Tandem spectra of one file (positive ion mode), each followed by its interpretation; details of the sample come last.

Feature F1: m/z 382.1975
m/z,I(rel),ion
56.0500,5.3,C3H6N+
70.0655,20.0,C4H8N+
72.0811,100.0,C4H10N+
74.0604,44.3,C3H8NO+
84.0446,13.6,C4H6NO+
84.0809,9.9,C5H10N+
86.0965,19.2,C5H12N+
110.0715,14.2,C5H8N3+
119.0496,5.7,C8H7O+
120.0811,15.4,C8H10N+
128.1074,38.4,C7H14NO+
129.1027,7.4,C6H13N2O+
136.0763,52.3,C8H10NO+
138.0920,8.4,C8H12NO+
155.1184,7.5,C8H15N2O+
156.0768,11.4,C6H10N3O2+
157.0974,6.2,C7H13N2O2+
165.0552,16.7,C9H9O3+
173.1290,82.3,C8H17N2O2+
174.0224,8.6,
174.1324,7.8,
182.0819,38.7,C9H12NO3+
201.1242,56.2,C9H17N2O3+
216.0981,5.7,C8H14N3O4+
237.9664,7.0,
244.1655,5.4,C11H22N3O3+
265.1188,3.6,
283.1291,26.7,C13H19N2O5+ (C5H9NO lost)
Annotation: Tentatively Val-Thr-Tyr, CC(C)C(N)C(=O)NC(C(=O)NC(Cc1ccc(O)cc1)C(=O)O)C(C)O or a related isomer (C18H27N3O6, [M+H]+). Likely class: Polypeptides. Observed at 1.4 min.
Candidates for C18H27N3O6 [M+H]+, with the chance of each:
  0.52 Val-Thr-Tyr, CC(C)C(N)C(=O)NC(C(=O)NC(Cc1ccc(O)cc1)C(=O)O)C(C)O
  0.03 Thr-Val-Tyr, CC(C)C(NC(=O)C(N)C(C)O)C(=O)NC(Cc1ccc(O)cc1)C(=O)O
  0.45 something else

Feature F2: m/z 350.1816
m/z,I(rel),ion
60.0813,2.9,C3H10N+
70.0655,3.4,C4H8N+
72.0811,19.6,C4H10N+
74.0604,3.8,C3H8NO+
86.0966,7.4,C5H12N+
104.0530,2.8,
111.0443,4.8,C6H7O2+
120.0812,14.0,C8H10N+
128.1075,4.6,C7H14NO+
136.0763,2.9,C8H10NO+
141.0665,3.6,
143.1184,6.4,
148.1337,5.4,C7H18NO2+
150.0589,3.5,
157.0974,7.7,
169.0610,4.1,
173.1290,6.6,
186.0881,4.5,
190.1445,3.3,C9H20NO3+
201.1241,5.8,
205.1012,5.0,
218.1391,3.1,C10H20NO4+
232.1548,3.8,C11H22NO4+
235.1080,2.6,
251.1062,4.3,
290.1602,11.4,C13H24NO6+ (C2H4O2 lost)
304.1758,9.1,C14H26NO6+ (CH2O2 lost)
350.1813,100.0,precursor
Annotation: Tentative composition C15H28NO8+. This scan alone may not settle the call. Observed at 1.3 min.

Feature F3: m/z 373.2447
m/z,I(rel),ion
70.0655,8.8,C4H8N+
72.0811,12.0,C4H10N+
74.0604,3.3,
84.0447,4.4,C4H6NO+
84.0809,5.5,C5H10N+
86.0966,100.0,C5H12N+
87.0998,4.5,
101.0712,4.2,C4H9N2O+
129.1028,4.2,C6H13N2O+
130.0504,18.2,C5H8NO3+
143.1182,4.1,C7H15N2O+
145.1018,3.3,
147.0769,35.8,C5H11N2O3+
147.1131,3.2,
148.0610,4.9,C5H10NO4+
159.1171,5.6,C12H15+
161.1327,3.3,
185.1655,4.8,C10H21N2O+
189.1237,4.3,C8H17N2O3+
199.1813,32.2,C11H23N2O+
200.1849,2.9,
203.1033,4.5,C8H15N2O4+
227.1756,9.1,C12H23N2O2+
260.1607,3.6,
261.1444,4.3,C11H21N2O5+
312.1019,3.3,
355.2632,13.2,
356.2666,3.9,
Annotation: Tentatively Ile-Ile-Gln, CCC(C)C(N)C(=O)NC(C(=O)NC(CCC(N)=O)C(=O)O)C(C)CC or a related isomer (C17H32N4O5, [M+H]+). Observed at 1.3 min.
Candidates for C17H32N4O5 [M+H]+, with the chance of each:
  0.12 Ile-Ile-Gln, CCC(C)C(N)C(=O)NC(C(=O)NC(CCC(N)=O)C(=O)O)C(C)CC
  0.04 Ile-Leu-Gln, CCC(C)C(N)C(=O)NC(CC(C)C)C(=O)NC(CCC(N)=O)C(=O)O
  0.03 Leu-Leu-Gln, CC(C)CC(N)C(=O)NC(CC(C)C)C(=O)NC(CCC(N)=O)C(=O)O
  0.81 something else

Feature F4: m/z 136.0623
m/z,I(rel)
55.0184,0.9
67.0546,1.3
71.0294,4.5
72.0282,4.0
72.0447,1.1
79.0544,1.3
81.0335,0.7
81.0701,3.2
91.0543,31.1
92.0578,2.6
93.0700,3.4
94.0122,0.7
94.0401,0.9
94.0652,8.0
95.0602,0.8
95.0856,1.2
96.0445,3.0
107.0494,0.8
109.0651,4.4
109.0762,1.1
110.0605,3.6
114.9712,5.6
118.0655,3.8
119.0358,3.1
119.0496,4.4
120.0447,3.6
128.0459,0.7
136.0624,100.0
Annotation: Tentative composition C5H6N5+. Observed at 1.3 min.

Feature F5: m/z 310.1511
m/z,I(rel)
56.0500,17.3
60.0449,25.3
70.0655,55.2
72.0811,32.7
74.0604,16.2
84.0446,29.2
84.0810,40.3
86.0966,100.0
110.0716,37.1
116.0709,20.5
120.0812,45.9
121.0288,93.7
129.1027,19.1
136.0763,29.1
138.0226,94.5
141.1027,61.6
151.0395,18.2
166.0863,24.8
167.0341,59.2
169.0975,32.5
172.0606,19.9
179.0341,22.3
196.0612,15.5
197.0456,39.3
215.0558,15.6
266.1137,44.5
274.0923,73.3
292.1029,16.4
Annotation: By mass alone: 169.0975 C8H13N2O2+, 141.1027 C7H13N2O+, 129.1027 C6H13N2O+, 120.0812 C8H10N+, 116.0709 C5H10NO2+, 110.0716 C5H8N3+, 86.0966 C5H12N+, 84.0810 C5H10N+, 84.0446 C4H6NO+, 74.0604 C3H8NO+, 72.0811 C4H10N+, 70.0655 C4H8N+, 60.0449 C2H6NO+, 56.0500 C3H6N+. No confident formula. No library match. Observed at 1.3 min.

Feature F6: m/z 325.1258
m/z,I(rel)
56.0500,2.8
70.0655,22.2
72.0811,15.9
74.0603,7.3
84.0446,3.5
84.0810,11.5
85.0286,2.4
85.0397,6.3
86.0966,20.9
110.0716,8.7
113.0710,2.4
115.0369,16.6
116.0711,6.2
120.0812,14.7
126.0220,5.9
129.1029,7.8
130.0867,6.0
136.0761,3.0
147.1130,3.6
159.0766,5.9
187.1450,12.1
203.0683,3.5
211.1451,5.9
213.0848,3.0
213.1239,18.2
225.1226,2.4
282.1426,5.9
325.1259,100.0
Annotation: By mass alone: 159.0766 C6H11N2O3+, 147.1130 C6H15N2O2+, 136.0761 C8H10NO+, 130.0867 C6H12NO2+, 129.1029 C6H13N2O+, 120.0812 C8H10N+, 116.0711 C5H10NO2+, 113.0710 C5H9N2O+, 110.0716 C5H8N3+, 86.0966 C5H12N+, 85.0397 C3H5N2O+, 85.0286 C4H5O2+, 84.0810 C5H10N+, 84.0446 C4H6NO+, 74.0603 C3H8NO+, 72.0811 C4H10N+, 70.0655 C4H8N+, 56.0500 C3H6N+. Tentative formulas, best first: C12H17N6O5+, score 0.38. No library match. Observed at 1.2 min.

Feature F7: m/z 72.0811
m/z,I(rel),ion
55.0548,73.0,C4H7+ (NH3 lost)
56.0500,1.9,
56.0581,3.4,
57.0578,21.8,
72.0811,100.0,precursor
Annotation: Composition C4H10N+; not identified further. Observed at 1.3 min.

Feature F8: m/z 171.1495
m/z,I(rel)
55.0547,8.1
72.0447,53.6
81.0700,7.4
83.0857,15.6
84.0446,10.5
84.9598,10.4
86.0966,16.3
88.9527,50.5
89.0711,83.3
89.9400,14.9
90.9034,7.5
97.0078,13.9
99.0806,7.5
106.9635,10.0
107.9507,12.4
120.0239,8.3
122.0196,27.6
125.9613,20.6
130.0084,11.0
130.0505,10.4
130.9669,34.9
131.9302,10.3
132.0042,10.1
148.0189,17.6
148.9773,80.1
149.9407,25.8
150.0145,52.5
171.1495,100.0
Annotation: [M+H]+ of C9H18N2O; best candidate, uncertain: 3-Cyclohexyl-1,1-dimethylurea, CN(C)C(=O)NC1CCCCC1. Much of the strong signal is not assigned to this ion. Observed at 1.4 min.

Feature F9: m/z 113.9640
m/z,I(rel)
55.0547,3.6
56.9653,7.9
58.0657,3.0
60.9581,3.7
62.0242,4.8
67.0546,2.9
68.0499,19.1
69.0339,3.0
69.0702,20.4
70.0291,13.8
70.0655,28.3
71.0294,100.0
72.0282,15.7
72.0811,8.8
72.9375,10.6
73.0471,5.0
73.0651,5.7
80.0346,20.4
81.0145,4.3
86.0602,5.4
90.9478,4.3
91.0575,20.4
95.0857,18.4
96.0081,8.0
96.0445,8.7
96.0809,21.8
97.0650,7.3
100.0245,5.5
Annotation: No confident formula. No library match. Observed at 1.4 min.

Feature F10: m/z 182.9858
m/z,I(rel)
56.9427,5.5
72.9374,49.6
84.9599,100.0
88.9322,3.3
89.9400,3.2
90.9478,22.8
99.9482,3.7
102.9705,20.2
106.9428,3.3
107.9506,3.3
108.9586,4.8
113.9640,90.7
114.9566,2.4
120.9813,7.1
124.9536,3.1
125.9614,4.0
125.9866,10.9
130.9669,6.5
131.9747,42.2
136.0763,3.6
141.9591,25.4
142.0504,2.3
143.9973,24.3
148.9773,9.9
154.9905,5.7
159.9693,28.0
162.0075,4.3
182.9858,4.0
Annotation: Likely inorganic or metal-containing ion. Observed at 1.4 min.

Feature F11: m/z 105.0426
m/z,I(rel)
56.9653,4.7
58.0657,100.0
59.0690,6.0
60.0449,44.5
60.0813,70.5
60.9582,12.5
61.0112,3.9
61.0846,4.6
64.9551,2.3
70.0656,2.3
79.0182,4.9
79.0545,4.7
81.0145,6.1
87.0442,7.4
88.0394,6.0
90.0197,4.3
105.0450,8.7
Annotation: Tentative composition C4H6N2Na+. Another ion of the same compound would help confirm this. Observed at 1.3 min.

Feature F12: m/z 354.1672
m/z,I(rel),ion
56.0500,6.8,C3H6N+
60.0449,29.9,C2H6NO+
70.0655,35.9,C4H8N+
72.0811,37.8,C4H10N+
74.0604,18.7,C3H8NO+
84.0446,10.9,C4H6NO+
84.0809,29.6,C5H10N+
86.0966,60.2,C5H12N+
98.0602,22.6,C5H8NO+
102.0553,5.1,C4H8NO2+
110.0716,24.8,C5H8N3+
116.0709,100.0,C5H10NO2+
120.0812,70.3,C8H10N+
129.1027,17.3,C6H13N2O+
136.0762,12.5,C8H10NO+
143.0819,66.3,C6H11N2O2+
143.1184,14.0,C7H15N2O+
144.1216,5.1,
156.0769,6.8,C6H10N3O2+
159.1167,5.4,C12H15+
161.0922,68.9,C6H13N2O3+
166.0865,60.0,C9H12NO2+
173.1290,28.1,C8H17N2O2+
189.0876,62.2,C7H13N2O4+
192.1023,4.9,C11H14NO2+
267.1343,11.0,C13H19N2O4+ (C3H5NO2 lost)
303.1226,6.5,
336.1550,15.3,C16H22N3O5+ (H2O lost)
Annotation: Likely Ser-Thr-Phe, CC(O)C(NC(=O)C(N)CO)C(=O)NC(Cc1ccccc1)C(=O)O or a close isomer (C16H23N3O6, [M+H]+). Likely class: Polypeptides. Observed at 1.3 min.
Candidates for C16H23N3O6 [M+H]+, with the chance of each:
  0.73 Ser-Thr-Phe, CC(O)C(NC(=O)C(N)CO)C(=O)NC(Cc1ccccc1)C(=O)O
  0.27 something else

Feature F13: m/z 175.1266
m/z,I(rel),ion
55.9349,5.5,
60.0561,3.5,
70.0655,10.0,C4H8N+
75.0266,100.0,C3H7S+
76.0299,3.4,
77.0223,2.0,
88.0217,13.3,C3H6NS+ (C5H13N lost)
88.9686,4.2,
97.0078,6.1,
106.9922,9.8,
107.9507,2.5,
113.0713,4.6,
115.0870,2.1,
116.0710,4.6,
125.0030,25.2,
125.9613,2.6,
128.9512,14.6,
130.0326,8.9,
135.9459,6.5,
146.9618,10.8,
151.9374,2.5,
153.9562,6.0,
156.1022,4.2,
158.0029,4.8,
158.9615,2.5,
159.0765,7.3,
175.1269,27.3,precursor
Annotation: Tentative composition C8H19N2S+. Observed at 1.3 min.

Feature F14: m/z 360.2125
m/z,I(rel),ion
70.0655,3.8,
72.0811,7.2,C4H10N+
74.0603,2.9,
84.0446,2.3,
84.0809,3.5,
86.0966,100.0,C5H12N+
87.0999,6.2,
102.0551,2.3,
102.0915,23.6,C5H12NO+
116.0708,3.4,
123.1171,6.8,C9H15+
129.1026,3.8,
140.0712,2.1,
147.1133,2.2,
159.0280,3.9,
185.0926,5.4,C8H13N2O3+
187.1447,2.4,
199.1813,35.7,C11H23N2O+
200.1850,4.4,
203.1033,4.6,C8H15N2O4+
227.1756,11.6,C12H23N2O2+
231.0975,3.6,
234.1492,3.3,
240.0327,3.7,
247.1289,6.4,C10H19N2O5+
259.0383,7.0,
268.0276,7.8,
301.0489,3.8,
Annotation: Tentatively Leu-Ile-Asp, CCC(C)C(NC(=O)C(N)CC(C)C)C(=O)NC(CC(=O)O)C(=O)O or a related isomer (C16H29N3O6, [M+H]+). Observed at 1.4 min.

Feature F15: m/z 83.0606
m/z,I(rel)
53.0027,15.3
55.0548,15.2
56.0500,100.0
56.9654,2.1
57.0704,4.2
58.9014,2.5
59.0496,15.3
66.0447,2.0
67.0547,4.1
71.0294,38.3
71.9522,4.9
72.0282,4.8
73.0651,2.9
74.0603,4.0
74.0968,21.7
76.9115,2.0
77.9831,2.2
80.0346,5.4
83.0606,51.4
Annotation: Ion C4H7N2+, likely [M+H]+ of C4H6N2; structure open. Observed at 1.3 min.

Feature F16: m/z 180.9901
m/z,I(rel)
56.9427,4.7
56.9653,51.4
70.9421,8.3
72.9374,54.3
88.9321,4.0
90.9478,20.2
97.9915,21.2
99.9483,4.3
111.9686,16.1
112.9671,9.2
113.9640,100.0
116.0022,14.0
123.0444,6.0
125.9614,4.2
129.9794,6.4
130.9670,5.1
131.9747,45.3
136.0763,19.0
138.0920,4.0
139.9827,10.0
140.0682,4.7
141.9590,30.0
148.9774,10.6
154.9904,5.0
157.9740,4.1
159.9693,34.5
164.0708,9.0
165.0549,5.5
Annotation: Likely inorganic or metal-containing ion. Observed at 1.4 min.

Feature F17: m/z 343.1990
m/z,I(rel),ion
61.0111,14.9,
70.0655,100.0,C4H8N+
72.0811,60.5,C4H10N+
84.0811,9.3,C5H10N+
86.0966,67.9,C5H12N+
110.0715,12.3,C5H8N3+
116.0709,13.9,C5H10NO2+
129.1028,11.1,C6H13N2O+
136.0762,8.6,C8H10NO+
143.1184,17.8,C7H15N2O+
153.0662,93.2,C7H9N2O2+
155.0818,14.7,C7H11N2O2+
156.0770,10.7,C6H10N3O2+
163.0424,16.6,
170.0603,14.8,C11H8NO+
173.1290,13.3,C8H17N2O2+
175.1081,12.1,C7H15N2O3+
178.0727,18.0,
184.1085,8.7,C8H14N3O2+
201.0700,14.7,
212.1036,17.3,C9H14N3O3+
229.0644,29.8,
229.1550,14.2,C11H21N2O3+
246.1457,8.8,C10H20N3O4+ (C5H7NO lost)
267.1340,11.9,C13H19N2O4+ (C2H8N2O lost)
296.1238,11.6,
309.1444,13.1,
343.1972,8.5,precursor
Annotation: Ion C15H27N4O5+, likely [M+H]+ of C15H26N4O5; structure open. This scan alone may not settle the call. Observed at 1.4 min.
Candidates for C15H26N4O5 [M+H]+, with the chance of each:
  0.08 Asn-Ile-Pro, CCC(C)C(NC(=O)C(N)CC(N)=O)C(=O)N1CCCC1C(=O)O
  0.04 Asn-Leu-Pro, CC(C)CC(NC(=O)C(N)CC(N)=O)C(=O)N1CCCC1C(=O)O
  0.88 something else

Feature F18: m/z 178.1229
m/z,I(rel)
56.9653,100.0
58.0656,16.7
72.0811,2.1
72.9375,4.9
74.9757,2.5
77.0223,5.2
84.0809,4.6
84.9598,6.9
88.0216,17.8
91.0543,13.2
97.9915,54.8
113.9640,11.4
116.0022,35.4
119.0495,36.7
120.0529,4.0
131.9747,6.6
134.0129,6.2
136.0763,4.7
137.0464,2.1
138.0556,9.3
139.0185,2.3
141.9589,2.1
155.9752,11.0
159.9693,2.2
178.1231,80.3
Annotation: Tentative composition C11H16NO+. The call may need more than this one scan. Much of the strong signal is not assigned to this ion. Observed at 1.3 min.

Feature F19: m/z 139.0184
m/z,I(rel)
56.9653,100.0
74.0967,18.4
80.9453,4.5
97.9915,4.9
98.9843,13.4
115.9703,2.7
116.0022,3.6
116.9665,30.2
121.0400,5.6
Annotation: Likely calcium adduct ion: CaC4H7N2O+. Observed at 1.3 min.

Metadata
Species: Mus musculus
MS platform: Q-Exactive
Study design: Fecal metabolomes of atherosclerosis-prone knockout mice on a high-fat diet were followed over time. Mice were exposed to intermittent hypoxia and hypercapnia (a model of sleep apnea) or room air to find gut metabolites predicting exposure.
Sample: material: feces
Dataset: assorted dataset
Accession: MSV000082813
